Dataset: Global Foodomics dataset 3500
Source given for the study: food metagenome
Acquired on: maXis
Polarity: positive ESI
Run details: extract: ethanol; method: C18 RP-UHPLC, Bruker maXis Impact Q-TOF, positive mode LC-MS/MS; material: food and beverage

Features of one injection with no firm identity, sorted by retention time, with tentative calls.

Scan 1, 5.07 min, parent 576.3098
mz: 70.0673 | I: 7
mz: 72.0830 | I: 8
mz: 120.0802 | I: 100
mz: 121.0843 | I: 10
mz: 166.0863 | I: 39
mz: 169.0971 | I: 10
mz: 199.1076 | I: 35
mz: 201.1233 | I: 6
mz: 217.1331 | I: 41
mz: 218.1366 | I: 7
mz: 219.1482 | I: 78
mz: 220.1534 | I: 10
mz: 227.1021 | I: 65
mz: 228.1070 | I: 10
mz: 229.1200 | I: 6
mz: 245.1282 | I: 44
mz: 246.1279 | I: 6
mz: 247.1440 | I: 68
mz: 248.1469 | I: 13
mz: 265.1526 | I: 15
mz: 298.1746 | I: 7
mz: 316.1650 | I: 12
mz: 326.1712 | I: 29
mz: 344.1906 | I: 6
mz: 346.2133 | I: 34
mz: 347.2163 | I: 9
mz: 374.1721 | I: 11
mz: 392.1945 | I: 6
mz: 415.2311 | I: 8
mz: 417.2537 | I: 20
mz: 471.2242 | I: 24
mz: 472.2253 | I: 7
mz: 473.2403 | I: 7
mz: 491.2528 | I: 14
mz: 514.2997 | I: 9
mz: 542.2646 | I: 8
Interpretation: Low-mass fragments fit 166.0863 C9H12NO2+, 120.0802 C8H10N+.

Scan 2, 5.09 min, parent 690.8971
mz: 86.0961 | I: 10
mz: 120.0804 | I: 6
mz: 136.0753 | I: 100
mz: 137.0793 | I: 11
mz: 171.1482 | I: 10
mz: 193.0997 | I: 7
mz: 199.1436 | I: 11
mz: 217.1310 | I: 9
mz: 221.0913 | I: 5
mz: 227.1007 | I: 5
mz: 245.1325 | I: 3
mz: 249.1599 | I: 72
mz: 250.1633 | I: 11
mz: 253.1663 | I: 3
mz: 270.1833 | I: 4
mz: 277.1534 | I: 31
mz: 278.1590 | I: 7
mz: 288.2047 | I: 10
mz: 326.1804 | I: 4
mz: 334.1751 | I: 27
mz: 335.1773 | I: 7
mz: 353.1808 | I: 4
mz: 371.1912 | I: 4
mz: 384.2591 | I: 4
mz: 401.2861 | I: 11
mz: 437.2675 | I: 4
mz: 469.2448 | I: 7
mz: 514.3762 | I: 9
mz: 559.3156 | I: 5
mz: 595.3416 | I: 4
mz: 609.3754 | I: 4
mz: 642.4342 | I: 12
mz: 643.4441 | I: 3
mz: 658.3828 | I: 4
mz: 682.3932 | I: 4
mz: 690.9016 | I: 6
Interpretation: Low-mass fragments fit 120.0804 C8H10N+, 86.0961 C5H12N+.

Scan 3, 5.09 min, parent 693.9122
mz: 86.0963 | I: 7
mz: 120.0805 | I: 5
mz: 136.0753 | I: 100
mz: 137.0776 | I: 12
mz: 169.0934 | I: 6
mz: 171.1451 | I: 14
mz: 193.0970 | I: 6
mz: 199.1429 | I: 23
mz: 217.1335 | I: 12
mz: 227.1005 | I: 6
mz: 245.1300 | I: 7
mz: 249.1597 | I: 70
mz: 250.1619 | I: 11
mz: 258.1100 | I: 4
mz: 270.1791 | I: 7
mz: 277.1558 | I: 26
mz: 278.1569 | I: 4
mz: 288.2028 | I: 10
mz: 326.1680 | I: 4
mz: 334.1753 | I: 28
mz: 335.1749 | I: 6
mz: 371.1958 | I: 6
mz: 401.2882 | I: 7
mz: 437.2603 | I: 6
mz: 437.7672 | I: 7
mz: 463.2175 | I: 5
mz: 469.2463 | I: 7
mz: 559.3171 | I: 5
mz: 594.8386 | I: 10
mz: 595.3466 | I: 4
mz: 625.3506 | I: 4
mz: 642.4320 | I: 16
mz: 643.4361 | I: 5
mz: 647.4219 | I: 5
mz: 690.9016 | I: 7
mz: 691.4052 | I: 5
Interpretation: Low-mass fragments fit 136.0753 C8H10NO+, 120.0805 C8H10N+, 86.0963 C5H12N+.

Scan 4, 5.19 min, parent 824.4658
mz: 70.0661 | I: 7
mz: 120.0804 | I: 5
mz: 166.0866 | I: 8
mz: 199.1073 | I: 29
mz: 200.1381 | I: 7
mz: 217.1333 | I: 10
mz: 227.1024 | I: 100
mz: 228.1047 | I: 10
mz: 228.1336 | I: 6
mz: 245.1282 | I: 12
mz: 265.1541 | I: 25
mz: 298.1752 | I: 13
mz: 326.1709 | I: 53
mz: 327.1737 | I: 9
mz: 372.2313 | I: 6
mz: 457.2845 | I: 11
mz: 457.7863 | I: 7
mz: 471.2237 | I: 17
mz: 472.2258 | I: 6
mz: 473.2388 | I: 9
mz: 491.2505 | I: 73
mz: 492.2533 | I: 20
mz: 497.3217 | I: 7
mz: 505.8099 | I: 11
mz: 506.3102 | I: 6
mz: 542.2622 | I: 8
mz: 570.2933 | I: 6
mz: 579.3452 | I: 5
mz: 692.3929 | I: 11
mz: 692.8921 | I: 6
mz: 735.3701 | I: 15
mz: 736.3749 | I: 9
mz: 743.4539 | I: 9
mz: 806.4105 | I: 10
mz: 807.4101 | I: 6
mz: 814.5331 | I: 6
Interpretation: Low-mass fragments fit 166.0866 C9H12NO2+, 120.0804 C8H10N+.

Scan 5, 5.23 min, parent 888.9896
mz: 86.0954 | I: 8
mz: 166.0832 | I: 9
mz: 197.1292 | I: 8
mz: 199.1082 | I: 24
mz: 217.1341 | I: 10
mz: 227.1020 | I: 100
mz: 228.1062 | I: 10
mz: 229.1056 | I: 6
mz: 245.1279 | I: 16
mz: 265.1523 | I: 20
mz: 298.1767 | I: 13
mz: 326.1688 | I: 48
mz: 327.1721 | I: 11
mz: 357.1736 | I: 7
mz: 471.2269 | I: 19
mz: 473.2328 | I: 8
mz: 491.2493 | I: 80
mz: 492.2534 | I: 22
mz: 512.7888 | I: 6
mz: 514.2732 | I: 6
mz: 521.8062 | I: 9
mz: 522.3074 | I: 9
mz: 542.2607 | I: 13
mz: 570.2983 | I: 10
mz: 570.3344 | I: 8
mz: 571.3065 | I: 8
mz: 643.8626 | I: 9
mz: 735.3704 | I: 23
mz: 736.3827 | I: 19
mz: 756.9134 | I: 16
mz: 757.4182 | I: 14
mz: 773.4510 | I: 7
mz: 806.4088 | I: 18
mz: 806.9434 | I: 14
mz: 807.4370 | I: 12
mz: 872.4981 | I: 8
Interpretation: Low-mass fragments fit 86.0954 C5H12N+.

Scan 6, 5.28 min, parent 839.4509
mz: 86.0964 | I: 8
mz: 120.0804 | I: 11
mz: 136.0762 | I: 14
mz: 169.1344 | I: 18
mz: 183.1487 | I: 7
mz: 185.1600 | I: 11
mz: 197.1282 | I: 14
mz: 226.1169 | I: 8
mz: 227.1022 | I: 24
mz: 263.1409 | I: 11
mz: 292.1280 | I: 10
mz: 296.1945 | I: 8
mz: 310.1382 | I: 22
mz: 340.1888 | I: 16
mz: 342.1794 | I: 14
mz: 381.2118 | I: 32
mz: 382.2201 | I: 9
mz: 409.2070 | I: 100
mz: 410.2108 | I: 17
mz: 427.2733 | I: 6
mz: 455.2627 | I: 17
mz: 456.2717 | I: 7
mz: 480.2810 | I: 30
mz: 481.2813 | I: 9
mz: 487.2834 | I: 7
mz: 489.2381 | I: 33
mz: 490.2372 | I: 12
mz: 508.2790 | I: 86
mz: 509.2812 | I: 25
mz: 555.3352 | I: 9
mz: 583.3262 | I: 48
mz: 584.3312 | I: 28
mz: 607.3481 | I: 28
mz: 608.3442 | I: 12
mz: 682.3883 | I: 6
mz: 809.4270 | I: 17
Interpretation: Low-mass fragments fit 120.0804 C8H10N+, 86.0964 C5H12N+.

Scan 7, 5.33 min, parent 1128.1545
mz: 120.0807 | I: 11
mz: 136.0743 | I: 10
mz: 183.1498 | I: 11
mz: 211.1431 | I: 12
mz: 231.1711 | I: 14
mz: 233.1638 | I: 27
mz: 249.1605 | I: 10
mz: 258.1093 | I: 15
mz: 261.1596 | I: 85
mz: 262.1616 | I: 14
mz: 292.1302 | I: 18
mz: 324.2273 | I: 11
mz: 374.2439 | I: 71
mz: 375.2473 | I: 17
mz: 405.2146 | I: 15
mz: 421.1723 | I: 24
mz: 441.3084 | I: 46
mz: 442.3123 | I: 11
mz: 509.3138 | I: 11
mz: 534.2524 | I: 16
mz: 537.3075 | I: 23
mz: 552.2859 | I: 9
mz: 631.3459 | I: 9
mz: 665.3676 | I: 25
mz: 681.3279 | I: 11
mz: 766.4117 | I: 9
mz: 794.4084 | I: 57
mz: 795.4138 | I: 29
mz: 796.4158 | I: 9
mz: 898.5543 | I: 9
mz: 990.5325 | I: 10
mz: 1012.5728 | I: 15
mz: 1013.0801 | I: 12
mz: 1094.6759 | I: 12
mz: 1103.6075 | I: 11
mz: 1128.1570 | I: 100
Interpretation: Low-mass fragments fit 120.0807 C8H10N+.

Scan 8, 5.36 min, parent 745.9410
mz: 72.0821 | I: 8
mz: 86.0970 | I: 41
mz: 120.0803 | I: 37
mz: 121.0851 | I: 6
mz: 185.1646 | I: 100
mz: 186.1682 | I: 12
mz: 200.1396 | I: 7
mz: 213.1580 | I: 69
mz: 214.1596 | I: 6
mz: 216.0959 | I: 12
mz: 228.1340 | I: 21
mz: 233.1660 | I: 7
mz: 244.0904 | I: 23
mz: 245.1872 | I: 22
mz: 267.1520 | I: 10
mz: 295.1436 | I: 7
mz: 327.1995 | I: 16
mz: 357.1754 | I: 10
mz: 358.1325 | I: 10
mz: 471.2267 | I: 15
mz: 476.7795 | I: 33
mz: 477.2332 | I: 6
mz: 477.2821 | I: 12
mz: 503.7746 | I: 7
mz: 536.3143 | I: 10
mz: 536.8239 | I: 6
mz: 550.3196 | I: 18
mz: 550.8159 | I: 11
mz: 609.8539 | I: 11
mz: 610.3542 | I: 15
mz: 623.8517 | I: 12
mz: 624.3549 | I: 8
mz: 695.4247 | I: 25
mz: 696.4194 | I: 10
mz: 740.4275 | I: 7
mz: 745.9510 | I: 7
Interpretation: Low-mass fragments fit 120.0803 C8H10N+, 86.0970 C5H12N+.

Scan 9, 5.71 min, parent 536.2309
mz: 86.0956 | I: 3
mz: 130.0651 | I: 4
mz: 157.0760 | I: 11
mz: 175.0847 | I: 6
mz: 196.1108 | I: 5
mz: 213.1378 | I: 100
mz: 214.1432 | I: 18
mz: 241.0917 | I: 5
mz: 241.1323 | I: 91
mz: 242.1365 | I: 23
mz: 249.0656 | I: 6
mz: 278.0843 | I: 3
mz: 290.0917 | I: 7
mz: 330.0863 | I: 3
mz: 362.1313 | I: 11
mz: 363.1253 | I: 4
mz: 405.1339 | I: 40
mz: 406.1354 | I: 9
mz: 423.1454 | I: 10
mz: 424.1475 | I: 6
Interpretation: Peaks explained: 241.1323 C15H17N2O+, 213.1378 C14H17N2+. [M+H]+ of C31H29N5O4; a weak lead is Asperlicin, CC(C)CC1NC2N(C1=O)c1ccccc1C2(O)CC1NC(=O)c2ccccc2-n2c1nc1ccccc1c2=O or something close to it. Estimated probability 0.66.
Structure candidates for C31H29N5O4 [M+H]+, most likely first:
Asperlicin, CC(C)CC1NC2N(C1=O)c1ccccc1C2(O)CC1NC(=O)c2ccccc2-n2c1nc1ccccc1c2=O 0.66
CC(C)CC1NC2(O)C(CC3NC(=O)c4ccccc4-n4c3nc3ccccc3c4=O)c3ccccc3N2C1=O 0.04
other 0.30

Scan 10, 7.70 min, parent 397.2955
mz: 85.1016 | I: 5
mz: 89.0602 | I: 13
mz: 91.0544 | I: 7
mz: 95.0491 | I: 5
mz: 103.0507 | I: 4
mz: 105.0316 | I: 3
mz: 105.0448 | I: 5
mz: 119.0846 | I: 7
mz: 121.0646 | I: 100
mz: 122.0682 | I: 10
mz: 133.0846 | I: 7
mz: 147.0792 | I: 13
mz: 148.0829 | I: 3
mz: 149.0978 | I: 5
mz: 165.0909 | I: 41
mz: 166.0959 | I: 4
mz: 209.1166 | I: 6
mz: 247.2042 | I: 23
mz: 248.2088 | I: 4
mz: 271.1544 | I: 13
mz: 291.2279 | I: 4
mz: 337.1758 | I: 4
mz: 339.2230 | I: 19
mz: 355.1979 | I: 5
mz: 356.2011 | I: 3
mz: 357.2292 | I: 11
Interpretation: Main product ions: 165.0909 C10H13O2+, 121.0646 C8H9O+. [M+H]+ of C23H40O5; a weak lead is nonoxynol 4, CCCCCCCCCc1ccc(OCCOCCOCCOCCO)cc1 or something close to it. Estimated probability 0.51.
Structure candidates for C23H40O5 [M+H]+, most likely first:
CCCCCCC(C)(C)c1ccc(OCCOCCOCCOCCO)cc1 0.25
nonoxynol 4, CCCCCCCCCc1ccc(OCCOCCOCCOCCO)cc1 0.19
other 0.56

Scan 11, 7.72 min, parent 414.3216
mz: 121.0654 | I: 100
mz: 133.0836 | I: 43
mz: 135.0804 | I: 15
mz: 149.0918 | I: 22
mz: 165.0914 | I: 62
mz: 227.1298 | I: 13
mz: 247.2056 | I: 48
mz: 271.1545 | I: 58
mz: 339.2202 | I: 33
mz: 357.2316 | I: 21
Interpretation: Ion formula C23H44NO5+; adduct and structure open. This scan alone may not settle the call.

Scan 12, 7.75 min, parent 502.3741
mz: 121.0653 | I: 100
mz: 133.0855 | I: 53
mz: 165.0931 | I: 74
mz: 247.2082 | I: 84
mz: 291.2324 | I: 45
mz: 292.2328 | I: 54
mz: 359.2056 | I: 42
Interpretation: Ion formula C27H52NO7+; adduct and structure open. This scan alone may not settle the call.

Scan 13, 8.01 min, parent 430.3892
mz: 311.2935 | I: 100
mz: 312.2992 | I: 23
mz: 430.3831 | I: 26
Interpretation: Best ion formula, uncertain: C25H52NO4+. Estimated probability 0.80.
Structure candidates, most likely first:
bis(2-hydroxyethyl)-methyl-(2-octadecanoyloxyethyl)azanium, CCCCCCCCCCCCCCCCCC(=O)OCC[N+](C)(CCO)CCO as [M]+ 0.23
2-(2-prop-2-enoxyethoxy)ethyl octadecanoate, C=CCOCCOCCOC(=O)CCCCCCCCCCCCCCCCC as [M+NH4]+ 0.07
other 0.70

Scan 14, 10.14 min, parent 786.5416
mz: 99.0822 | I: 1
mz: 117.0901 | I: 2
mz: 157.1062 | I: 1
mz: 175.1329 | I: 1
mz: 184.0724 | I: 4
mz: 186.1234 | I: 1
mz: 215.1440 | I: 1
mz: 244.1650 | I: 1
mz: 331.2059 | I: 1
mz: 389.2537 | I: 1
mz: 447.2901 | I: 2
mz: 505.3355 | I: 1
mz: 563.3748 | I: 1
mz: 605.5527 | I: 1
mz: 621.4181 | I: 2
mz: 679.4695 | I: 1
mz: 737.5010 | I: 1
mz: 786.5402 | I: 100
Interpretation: Best ion formula, uncertain: C46H77NO7P+. This scan alone may not settle the call. Estimated probability 0.68.

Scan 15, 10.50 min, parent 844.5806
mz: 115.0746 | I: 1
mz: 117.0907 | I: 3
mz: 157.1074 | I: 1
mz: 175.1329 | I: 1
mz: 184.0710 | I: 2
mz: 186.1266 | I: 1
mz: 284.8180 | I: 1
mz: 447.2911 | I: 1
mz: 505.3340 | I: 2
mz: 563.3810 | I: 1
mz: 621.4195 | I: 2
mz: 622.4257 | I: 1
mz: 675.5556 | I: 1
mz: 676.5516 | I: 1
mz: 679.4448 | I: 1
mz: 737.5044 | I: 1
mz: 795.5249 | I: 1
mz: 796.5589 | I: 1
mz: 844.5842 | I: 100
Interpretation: Best ion formula, uncertain: C47H84NNaO8P+. Another ion of the same compound would help confirm this. Estimated probability 0.71.

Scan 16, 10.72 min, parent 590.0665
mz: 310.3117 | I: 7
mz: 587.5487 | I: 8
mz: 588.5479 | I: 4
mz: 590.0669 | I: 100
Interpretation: Likely inorganic or metal-containing ion. This scan alone may not settle the call. Estimated probability 0.78.
